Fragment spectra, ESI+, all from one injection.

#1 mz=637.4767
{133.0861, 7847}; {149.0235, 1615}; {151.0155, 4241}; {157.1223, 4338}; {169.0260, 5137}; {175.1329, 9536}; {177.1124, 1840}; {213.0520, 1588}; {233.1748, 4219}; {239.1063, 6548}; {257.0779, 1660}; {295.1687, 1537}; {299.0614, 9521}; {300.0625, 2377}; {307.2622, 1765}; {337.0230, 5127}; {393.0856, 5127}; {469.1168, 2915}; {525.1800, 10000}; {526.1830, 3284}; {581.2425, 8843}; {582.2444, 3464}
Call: No formula scored well. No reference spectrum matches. Observed at 2244 s.

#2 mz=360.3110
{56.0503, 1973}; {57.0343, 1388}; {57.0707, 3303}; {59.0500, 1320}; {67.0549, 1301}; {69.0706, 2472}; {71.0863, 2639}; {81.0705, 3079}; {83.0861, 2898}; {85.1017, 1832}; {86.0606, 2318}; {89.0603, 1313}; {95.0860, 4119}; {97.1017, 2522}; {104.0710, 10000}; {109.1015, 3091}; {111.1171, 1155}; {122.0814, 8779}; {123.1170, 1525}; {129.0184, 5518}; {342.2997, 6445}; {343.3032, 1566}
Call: Small ions: 123.1170 C9H15+, 122.0814 C4H12NO3+, 111.1171 C8H15+, 109.1015 C8H13+, 104.0710 C4H10NO2+, 97.1017 C7H13+, 95.0860 C7H11+, 89.0603 C4H9O2+, 86.0606 C4H8NO+, 85.1017 C6H13+, 83.0861 C6H11+, 81.0705 C6H9+, 71.0863 C5H11+, 69.0706 C5H9+, 67.0549 C5H7+, 59.0500 C3H7O+, 57.0707 C4H9+, 57.0343 C3H5O+, 56.0503 C3H6N+. No formula scored well. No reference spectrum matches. Observed at 2248 s.

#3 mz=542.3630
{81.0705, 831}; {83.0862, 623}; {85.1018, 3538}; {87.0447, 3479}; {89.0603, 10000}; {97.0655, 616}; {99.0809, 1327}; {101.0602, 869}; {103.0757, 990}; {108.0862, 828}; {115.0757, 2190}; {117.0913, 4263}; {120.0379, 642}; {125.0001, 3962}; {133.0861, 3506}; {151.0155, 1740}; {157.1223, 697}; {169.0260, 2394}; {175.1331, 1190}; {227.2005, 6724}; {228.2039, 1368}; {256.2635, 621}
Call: Small ions: 117.0913 C6H13O2+, 115.0757 C6H11O2+, 103.0757 C5H11O2+, 101.0602 C5H9O2+, 99.0809 C6H11O+, 97.0655 C6H9O+, 89.0603 C4H9O2+, 87.0447 C4H7O2+, 85.1018 C6H13+, 83.0862 C6H11+, 81.0705 C6H9+. No formula scored well. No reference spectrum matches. Observed at 2247 s.

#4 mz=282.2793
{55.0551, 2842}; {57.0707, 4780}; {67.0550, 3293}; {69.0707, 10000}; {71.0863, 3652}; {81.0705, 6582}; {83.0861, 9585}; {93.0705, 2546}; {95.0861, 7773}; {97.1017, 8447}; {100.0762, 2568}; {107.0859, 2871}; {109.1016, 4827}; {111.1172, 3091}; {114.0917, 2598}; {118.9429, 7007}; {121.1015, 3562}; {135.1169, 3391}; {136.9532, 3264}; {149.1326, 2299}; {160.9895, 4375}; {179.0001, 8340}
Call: Small ions: 114.0917 C6H12NO+, 111.1172 C8H15+, 109.1016 C8H13+, 100.0762 C5H10NO+, 97.1017 C7H13+, 95.0861 C7H11+, 83.0861 C6H11+, 81.0705 C6H9+, 71.0863 C5H11+, 69.0707 C5H9+, 67.0550 C5H7+, 57.0707 C4H9+, 55.0551 C4H7+. No formula scored well. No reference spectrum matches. Observed at 2248 s.

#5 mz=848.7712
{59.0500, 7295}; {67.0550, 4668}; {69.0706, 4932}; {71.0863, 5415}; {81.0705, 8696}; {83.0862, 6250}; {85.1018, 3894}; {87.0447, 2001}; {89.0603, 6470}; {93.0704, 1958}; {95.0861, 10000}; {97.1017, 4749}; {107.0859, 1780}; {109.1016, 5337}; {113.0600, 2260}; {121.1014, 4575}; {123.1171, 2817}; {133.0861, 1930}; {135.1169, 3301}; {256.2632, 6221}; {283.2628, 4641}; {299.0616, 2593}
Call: Small ions: 135.1169 C10H15+, 123.1171 C9H15+, 121.1014 C9H13+, 113.0600 C6H9O2+, 109.1016 C8H13+, 107.0859 C8H11+, 97.1017 C7H13+, 95.0861 C7H11+, 93.0704 C7H9+, 89.0603 C4H9O2+, 87.0447 C4H7O2+, 85.1018 C6H13+, 83.0862 C6H11+, 81.0705 C6H9+, 71.0863 C5H11+, 69.0706 C5H9+, 67.0550 C5H7+, 59.0500 C3H7O+. No formula scored well. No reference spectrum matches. Observed at 2243 s.

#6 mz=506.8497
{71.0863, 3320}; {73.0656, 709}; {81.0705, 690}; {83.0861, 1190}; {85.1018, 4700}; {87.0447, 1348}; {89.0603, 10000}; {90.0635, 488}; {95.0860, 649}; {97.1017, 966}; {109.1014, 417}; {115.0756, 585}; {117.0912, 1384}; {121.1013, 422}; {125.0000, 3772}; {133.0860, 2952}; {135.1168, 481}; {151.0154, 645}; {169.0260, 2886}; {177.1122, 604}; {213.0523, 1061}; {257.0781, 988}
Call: Small ions: 117.0912 C6H13O2+, 115.0756 C6H11O2+, 97.1017 C7H13+, 95.0860 C7H11+, 89.0603 C4H9O2+, 87.0447 C4H7O2+, 85.1018 C6H13+, 83.0861 C6H11+, 81.0705 C6H9+, 73.0656 C4H9O+, 71.0863 C5H11+. No formula scored well. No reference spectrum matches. Observed at 2246 s.

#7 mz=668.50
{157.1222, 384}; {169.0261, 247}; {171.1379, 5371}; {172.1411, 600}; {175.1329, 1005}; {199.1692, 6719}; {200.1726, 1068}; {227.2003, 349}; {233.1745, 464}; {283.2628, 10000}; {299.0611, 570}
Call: No formula scored well. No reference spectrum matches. Observed at 2245 s.

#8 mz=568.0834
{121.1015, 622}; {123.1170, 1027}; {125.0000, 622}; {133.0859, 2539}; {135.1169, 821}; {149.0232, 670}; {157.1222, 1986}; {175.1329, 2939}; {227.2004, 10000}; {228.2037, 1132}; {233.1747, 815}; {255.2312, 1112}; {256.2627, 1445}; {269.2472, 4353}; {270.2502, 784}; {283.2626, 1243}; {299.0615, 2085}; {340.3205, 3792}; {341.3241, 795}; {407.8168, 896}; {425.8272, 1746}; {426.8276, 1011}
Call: Small ions: 135.1169 C10H15+, 123.1170 C9H15+, 121.1015 C9H13+. No formula scored well. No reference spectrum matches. Observed at 2244 s.

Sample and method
Species: Theonella swinhoei
MS platform: Q Exactive
Preparation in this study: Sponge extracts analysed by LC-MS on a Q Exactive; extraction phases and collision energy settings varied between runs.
Study: Theonella swinhoei (white chemotype)
